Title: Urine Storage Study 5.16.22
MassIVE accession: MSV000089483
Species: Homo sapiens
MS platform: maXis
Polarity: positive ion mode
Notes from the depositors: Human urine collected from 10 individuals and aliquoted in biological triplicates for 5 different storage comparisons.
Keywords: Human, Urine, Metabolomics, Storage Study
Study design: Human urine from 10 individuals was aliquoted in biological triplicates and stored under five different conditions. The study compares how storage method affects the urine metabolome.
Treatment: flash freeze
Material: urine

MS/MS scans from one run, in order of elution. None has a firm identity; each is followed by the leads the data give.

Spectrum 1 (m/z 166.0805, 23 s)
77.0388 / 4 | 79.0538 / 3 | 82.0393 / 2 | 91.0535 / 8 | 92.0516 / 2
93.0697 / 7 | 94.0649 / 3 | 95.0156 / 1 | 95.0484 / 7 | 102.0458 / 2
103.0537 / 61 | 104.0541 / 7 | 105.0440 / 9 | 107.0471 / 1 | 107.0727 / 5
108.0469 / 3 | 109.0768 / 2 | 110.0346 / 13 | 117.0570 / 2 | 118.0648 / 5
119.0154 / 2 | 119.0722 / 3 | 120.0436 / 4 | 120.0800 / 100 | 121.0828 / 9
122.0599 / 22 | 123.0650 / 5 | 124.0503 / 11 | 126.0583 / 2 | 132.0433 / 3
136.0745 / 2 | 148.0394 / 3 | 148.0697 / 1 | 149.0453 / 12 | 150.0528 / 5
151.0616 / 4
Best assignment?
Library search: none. No confident formula. Low-mass fragments fit 93.0697 C7H9+, 91.0535 C7H7+.

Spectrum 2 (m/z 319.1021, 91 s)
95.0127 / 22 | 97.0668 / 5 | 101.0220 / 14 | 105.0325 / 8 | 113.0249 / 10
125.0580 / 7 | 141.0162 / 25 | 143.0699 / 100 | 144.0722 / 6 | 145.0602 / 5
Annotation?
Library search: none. Candidate ion formulas, none certain: C14H15N4O5+ (score 0.09, explains 88%). Precursor loses C6H8O6 to 143.0699. Low-mass fragments fit 143.0699 C7H11O3+, 95.0127 C5H3O2+.

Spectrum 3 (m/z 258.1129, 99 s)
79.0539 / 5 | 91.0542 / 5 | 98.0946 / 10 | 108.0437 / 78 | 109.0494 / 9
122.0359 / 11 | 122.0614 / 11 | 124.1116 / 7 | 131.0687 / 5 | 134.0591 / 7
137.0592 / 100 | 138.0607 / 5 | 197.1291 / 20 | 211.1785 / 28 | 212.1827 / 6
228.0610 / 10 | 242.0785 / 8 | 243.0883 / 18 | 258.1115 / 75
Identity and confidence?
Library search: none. Candidate ion formulas, none certain: C15H16NO3+ (score 0.73, explains 53%). If right, neutral C15H15NO3, [M+H]+. Under C15H16NO3+: peaks explained: 137.0592 C8H9O2+, 134.0591 C8H8NO+, 108.0437 C6H6NO+, 91.0542 C7H7+, 79.0539 C6H7+.

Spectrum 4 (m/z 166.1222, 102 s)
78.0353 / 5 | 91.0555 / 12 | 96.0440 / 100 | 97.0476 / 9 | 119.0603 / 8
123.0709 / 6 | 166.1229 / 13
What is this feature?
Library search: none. Candidate ion formulas, none certain: C10H16NO+ (score 0.19, explains 42%). Low-mass fragments fit 96.0440 C5H6NO+.

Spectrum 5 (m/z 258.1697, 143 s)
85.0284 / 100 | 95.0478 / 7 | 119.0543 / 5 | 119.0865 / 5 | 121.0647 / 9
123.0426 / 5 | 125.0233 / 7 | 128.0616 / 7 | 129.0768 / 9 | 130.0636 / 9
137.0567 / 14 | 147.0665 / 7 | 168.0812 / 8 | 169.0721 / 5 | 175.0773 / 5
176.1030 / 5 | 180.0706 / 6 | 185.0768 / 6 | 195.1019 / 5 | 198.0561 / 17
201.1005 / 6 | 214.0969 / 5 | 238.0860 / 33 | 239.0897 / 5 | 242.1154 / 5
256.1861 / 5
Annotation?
Ion formula probably C13H24NO4+.
Peak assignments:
85.0284: C4H5O2+ loss of C9H19NO2
95.0478: C6H7O+ loss of C7H17NO3
121.0647: C8H9O+ loss of C5H15NO3
123.0426: C7H7O2+ loss of C6H17NO2
125.0233: C6H5O3+ loss of C7H19NO
130.0636: C9H8N+ loss of C4H16O4

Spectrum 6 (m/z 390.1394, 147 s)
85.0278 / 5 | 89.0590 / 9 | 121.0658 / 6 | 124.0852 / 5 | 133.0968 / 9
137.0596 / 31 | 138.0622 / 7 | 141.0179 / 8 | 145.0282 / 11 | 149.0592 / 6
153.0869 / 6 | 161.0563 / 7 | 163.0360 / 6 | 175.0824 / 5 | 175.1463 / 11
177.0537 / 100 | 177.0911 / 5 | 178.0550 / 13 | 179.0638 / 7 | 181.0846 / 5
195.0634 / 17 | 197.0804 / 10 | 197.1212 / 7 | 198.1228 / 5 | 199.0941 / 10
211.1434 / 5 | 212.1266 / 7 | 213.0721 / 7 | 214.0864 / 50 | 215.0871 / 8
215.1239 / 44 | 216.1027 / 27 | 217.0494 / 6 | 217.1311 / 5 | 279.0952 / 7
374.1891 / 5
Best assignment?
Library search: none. No confident formula. Low-mass fragments fit 141.0179 C6H5O4+, 137.0596 C8H9O2+, 133.0968 C5H13N2O2+, 89.0590 C4H9O2+, 85.0278 C4H5O2+.

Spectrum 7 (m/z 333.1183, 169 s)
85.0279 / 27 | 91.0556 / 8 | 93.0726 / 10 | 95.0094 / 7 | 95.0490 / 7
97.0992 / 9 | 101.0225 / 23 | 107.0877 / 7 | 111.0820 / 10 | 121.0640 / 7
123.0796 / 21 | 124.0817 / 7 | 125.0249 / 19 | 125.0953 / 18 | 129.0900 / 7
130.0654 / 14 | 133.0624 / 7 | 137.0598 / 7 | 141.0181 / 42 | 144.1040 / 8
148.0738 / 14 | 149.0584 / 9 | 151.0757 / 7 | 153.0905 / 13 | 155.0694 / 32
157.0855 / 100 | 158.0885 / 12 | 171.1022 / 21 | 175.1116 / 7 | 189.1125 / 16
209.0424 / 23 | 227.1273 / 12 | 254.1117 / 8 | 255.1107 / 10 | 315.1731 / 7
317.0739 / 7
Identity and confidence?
Ion formula probably C14H21O9+.
Peak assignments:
85.0279: C4H5O2+
95.0490: C6H7O+
101.0225: C4H5O3+
121.0640: C8H9O+
123.0796: C8H11O+
125.0953: C8H13O+
129.0900: C7H13O2+
137.0598: C8H9O2+ loss of C6H12O7
141.0181: C6H5O4+ loss of C8H16O5
149.0584: C9H9O2+ loss of C5H12O7
151.0757: C9H11O2+ loss of C5H10O7
153.0905: C9H13O2+ loss of C5H8O7
155.0694: C8H11O3+ loss of C6H10O6
157.0855: C8H13O3+ loss of C6H8O6
175.1116: C12H15O+ loss of C2H6O8
227.1273: C12H19O4+ loss of C2H2O5

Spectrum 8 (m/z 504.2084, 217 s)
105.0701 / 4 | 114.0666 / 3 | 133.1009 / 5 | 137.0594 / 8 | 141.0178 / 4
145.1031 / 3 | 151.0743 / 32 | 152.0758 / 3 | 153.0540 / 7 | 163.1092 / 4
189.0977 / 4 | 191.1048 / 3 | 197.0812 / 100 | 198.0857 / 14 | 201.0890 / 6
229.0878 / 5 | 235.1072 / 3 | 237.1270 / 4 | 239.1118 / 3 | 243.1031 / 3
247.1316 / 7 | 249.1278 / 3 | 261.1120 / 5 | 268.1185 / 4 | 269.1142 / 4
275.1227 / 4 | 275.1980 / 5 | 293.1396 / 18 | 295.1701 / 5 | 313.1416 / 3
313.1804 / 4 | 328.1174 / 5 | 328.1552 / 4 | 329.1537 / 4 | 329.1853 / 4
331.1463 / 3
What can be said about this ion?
Ion formula probably C22H34NO12+. This scan alone may not settle the call.
